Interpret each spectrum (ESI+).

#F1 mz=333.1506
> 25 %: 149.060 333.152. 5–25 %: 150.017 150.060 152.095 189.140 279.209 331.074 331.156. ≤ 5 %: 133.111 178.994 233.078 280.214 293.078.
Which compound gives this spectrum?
Best ion formula, uncertain: C18H22NO5+. What was isolated is the M+1 isotope of that ion. (p = 0.68). Retention 2.4 min.

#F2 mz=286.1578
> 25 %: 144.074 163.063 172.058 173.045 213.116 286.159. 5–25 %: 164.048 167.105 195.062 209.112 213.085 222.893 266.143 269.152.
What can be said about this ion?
Unknown. Retention 2.4 min.

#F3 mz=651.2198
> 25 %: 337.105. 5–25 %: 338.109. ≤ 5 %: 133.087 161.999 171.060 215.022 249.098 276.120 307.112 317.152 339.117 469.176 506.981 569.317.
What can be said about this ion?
Best ion formula, uncertain: C36H36NaO10+. (p = 0.83). Retention 2.6 min.

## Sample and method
Source given for the study: environmental samples
Mass spectrometer: maXis
Material: soil swab near human cadaver
Setting: temperate forest facility
Treatment: cadaver decomposition
Method: reverse phase C18, positive ESI, maXis II
Title: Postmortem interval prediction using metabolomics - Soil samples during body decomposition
